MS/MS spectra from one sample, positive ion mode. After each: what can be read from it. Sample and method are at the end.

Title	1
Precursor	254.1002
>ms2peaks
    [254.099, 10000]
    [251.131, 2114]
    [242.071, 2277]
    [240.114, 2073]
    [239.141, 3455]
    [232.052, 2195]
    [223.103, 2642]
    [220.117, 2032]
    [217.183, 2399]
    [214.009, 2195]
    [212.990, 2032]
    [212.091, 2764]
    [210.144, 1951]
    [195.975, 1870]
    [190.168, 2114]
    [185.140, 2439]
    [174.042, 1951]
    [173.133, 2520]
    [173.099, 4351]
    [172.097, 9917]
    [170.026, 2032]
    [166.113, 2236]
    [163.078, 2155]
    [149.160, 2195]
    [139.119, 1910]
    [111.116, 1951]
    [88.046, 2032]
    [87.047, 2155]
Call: Mass differences fit C2H2O to 212.091. Small ions: 111.116 C8H15+. Observed at 6.7 min.

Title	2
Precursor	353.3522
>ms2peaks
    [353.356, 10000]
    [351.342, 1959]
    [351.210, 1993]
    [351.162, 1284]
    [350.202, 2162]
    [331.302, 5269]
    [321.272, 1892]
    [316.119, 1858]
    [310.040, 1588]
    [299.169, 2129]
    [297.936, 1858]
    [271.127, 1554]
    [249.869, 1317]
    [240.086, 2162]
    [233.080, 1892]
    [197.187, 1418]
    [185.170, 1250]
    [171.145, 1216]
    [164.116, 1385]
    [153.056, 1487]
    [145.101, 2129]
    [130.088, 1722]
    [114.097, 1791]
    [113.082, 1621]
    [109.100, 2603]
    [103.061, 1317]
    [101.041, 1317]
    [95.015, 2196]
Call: Small ions: 145.101 C11H13+, 130.088 C6H12NO2+. Observed at 6.7 min.

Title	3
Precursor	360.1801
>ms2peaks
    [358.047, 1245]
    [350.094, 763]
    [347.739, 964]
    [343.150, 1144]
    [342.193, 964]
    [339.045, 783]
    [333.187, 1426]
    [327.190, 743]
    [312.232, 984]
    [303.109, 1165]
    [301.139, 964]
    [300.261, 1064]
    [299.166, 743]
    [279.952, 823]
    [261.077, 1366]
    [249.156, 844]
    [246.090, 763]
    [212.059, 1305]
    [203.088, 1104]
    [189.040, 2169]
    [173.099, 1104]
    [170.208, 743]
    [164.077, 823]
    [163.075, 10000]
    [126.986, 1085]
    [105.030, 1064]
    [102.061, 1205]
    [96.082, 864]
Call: Tentative composition C20H26NO5+. This scan alone may not settle the call. Observed at 6.7 min.

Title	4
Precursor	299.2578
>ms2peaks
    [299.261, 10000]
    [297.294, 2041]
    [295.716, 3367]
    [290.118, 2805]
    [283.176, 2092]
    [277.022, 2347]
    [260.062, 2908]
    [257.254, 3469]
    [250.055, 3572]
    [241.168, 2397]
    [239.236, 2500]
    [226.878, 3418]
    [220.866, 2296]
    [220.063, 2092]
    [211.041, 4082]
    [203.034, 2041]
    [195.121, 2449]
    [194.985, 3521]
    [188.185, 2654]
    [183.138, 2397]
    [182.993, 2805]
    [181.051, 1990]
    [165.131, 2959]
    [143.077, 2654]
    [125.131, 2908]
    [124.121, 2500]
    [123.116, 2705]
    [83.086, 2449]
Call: Tentative composition C18H35O3+. This scan alone may not settle the call. Some main peaks are unassigned, so the spectrum may be mixed. Observed at 6.7 min.

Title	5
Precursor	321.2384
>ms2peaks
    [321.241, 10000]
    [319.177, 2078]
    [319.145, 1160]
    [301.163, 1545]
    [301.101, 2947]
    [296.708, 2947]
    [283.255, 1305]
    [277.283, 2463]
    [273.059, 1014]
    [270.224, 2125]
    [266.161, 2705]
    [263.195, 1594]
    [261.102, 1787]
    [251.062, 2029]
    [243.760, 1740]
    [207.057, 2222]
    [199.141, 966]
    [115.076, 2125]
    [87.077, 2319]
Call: Tentative composition C18H34NaO3+. Another ion of the same compound would help confirm this. Some main peaks are unassigned, so the spectrum may be mixed. Observed at 6.7 min.

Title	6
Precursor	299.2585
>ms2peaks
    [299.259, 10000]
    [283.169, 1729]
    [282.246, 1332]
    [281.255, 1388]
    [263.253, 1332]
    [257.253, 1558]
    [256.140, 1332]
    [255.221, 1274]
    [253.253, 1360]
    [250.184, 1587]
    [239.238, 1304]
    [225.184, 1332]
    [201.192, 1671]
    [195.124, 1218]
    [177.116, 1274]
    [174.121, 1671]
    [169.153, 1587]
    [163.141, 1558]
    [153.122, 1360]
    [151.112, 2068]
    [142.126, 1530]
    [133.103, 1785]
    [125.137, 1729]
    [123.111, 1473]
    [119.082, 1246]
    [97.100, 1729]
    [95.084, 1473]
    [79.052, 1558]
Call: Tentative composition C18H35O3+. Some main peaks are unassigned, so the spectrum may be mixed. Observed at 6.8 min.

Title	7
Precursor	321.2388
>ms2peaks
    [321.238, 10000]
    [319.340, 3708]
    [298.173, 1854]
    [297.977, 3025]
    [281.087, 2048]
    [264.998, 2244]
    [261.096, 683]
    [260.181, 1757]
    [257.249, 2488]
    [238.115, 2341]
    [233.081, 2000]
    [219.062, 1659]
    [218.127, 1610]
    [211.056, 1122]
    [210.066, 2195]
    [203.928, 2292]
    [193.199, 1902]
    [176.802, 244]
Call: Tentative composition C18H34NaO3+. Another ion of the same compound would help confirm this. Some main peaks are unassigned, so the spectrum may be mixed. Observed at 6.8 min.

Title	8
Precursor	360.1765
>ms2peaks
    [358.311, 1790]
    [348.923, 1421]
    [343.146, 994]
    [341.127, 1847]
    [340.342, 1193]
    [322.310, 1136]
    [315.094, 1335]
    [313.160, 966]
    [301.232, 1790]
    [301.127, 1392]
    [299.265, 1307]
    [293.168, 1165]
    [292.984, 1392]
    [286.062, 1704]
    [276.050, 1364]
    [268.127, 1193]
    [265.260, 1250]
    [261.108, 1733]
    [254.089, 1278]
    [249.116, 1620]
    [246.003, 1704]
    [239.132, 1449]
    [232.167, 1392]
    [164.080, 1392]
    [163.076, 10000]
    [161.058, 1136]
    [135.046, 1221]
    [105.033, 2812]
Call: Candidate ion formulas, none certain: C15H26N3O7+ (40% of fragment height). Observed at 6.8 min.

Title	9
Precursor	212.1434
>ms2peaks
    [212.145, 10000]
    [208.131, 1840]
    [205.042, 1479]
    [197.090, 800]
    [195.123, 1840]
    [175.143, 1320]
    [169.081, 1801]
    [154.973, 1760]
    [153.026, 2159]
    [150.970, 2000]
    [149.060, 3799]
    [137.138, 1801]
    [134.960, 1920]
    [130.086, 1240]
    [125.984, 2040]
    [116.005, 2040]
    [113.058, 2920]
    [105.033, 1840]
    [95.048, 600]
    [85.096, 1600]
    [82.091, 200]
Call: Tentative composition C15H18N+. This scan alone may not settle the call. Some main peaks are unassigned, so the spectrum may be mixed. Observed at 6.8 min.

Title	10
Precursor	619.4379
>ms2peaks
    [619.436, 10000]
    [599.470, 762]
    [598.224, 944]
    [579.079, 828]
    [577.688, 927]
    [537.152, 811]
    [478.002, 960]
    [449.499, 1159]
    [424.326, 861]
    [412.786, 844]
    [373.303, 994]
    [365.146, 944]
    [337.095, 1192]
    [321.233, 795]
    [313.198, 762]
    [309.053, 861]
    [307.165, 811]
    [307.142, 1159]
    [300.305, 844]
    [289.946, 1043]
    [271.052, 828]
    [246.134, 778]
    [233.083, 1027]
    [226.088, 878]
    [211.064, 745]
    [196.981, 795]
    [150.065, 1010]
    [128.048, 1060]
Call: Tentative composition C31H64NaO10+. Another ion of the same compound would help confirm this. Observed at 6.8 min.

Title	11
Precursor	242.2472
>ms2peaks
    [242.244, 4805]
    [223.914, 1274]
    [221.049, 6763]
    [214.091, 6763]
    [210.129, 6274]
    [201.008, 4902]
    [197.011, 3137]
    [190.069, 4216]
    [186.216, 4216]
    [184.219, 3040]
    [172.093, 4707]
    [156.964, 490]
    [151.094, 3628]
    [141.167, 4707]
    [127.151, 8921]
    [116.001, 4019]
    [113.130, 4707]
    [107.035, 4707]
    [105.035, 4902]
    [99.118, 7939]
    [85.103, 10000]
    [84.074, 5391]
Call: Tentative composition C15H32NO+. This scan alone may not settle the call. Some main peaks are unassigned, so the spectrum may be mixed. Observed at 6.8 min.

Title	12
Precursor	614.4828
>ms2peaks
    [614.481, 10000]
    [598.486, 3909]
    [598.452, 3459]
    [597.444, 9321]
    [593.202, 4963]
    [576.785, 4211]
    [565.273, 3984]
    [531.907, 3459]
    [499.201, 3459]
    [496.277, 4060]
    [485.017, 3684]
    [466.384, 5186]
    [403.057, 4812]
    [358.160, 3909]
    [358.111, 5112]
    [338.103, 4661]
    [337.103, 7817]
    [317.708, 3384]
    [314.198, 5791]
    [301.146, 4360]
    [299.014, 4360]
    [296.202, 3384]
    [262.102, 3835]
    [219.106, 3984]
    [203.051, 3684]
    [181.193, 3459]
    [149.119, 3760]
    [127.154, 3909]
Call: Composition C31H68NO10+; not identified further. This scan alone may not settle the call. Some main peaks are unassigned, so the spectrum may be mixed. Observed at 6.8 min.

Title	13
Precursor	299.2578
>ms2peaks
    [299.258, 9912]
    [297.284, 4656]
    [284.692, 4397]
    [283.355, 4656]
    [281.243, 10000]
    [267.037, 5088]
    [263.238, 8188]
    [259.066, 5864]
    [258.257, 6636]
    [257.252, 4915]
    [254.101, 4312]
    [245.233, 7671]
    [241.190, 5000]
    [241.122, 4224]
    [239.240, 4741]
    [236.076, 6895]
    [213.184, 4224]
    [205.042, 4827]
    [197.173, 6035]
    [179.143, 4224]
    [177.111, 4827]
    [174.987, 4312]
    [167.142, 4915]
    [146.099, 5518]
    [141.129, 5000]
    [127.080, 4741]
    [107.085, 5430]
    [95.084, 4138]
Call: Tentative composition C18H35O3+. Some main peaks are unassigned, so the spectrum may be mixed. Observed at 6.9 min.

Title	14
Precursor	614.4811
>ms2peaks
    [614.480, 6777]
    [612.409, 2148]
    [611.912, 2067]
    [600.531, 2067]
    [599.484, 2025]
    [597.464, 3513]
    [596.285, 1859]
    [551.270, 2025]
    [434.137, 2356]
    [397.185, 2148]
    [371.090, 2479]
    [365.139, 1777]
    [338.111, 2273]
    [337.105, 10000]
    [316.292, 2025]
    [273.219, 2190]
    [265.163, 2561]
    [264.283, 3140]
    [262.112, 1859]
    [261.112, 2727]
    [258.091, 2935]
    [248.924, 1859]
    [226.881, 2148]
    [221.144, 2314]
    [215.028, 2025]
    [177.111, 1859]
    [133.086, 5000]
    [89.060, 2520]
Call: Composition C31H68NO10+; not identified further. This scan alone may not settle the call. Observed at 6.9 min.

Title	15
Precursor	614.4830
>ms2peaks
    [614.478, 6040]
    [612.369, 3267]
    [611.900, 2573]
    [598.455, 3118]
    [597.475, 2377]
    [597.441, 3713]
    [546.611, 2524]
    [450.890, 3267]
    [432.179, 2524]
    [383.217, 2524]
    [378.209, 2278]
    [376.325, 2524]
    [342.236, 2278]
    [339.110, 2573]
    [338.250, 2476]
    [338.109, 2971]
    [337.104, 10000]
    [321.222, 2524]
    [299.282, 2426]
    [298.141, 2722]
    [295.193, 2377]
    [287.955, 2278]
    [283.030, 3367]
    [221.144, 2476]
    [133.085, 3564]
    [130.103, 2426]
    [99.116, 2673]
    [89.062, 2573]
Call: Composition C31H68NO10+; not identified further. This scan alone may not settle the call. Some main peaks are unassigned, so the spectrum may be mixed. Observed at 6.9 min.

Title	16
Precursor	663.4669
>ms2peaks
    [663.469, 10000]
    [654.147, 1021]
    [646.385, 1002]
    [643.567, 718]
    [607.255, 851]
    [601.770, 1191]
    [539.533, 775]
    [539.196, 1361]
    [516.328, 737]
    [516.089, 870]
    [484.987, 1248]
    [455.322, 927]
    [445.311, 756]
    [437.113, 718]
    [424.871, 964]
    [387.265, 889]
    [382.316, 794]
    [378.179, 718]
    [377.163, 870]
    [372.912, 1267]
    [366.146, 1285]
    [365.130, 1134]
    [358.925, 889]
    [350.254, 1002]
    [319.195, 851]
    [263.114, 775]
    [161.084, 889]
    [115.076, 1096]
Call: Tentative composition C33H68NaO11+. Another ion of the same compound would help confirm this. Observed at 6.9 min.

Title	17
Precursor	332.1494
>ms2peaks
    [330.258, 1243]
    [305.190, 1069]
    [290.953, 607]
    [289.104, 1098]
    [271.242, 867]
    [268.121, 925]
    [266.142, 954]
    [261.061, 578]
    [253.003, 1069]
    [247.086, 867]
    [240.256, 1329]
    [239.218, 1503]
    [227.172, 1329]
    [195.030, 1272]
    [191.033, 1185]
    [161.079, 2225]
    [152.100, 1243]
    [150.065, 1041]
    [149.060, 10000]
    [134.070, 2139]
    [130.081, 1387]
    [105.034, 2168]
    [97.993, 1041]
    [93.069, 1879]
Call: Tentative composition C18H22NO5+. This scan alone may not settle the call. Observed at 6.9 min.

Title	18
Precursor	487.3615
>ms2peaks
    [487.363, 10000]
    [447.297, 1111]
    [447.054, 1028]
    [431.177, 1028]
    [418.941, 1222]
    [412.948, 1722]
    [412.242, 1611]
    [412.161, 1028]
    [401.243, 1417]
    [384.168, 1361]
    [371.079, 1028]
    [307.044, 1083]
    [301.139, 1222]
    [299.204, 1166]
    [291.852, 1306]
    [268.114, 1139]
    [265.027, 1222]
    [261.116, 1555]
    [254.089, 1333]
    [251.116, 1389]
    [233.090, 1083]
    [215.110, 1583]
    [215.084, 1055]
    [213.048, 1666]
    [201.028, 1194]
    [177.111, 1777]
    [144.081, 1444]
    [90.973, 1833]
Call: Tentative composition C25H52NaO7+. Another ion of the same compound would help confirm this. Some main peaks are unassigned, so the spectrum may be mixed. Observed at 6.9 min.

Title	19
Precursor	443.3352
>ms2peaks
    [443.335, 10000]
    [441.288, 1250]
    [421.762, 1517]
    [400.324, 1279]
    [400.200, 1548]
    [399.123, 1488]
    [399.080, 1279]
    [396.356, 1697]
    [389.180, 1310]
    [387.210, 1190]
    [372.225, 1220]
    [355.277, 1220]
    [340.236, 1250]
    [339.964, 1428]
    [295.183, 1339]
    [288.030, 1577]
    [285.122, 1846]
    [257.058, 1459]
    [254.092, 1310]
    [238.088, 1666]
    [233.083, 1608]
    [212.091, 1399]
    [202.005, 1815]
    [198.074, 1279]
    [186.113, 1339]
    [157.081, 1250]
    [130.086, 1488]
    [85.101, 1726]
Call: Tentative composition C23H48NaO6+. Another ion of the same compound would help confirm this. Some main peaks are unassigned, so the spectrum may be mixed. Observed at 6.9 min.

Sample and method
Species: Homo sapiens
Acquired on: maXis (Bruker Daltonics maXis series)
Preparation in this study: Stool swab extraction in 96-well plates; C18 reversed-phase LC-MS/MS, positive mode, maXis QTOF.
Material: human stool
Data set: High/Low Biomass Swab/Extraction Study - C18-LC-MS/MS - Positive polarity
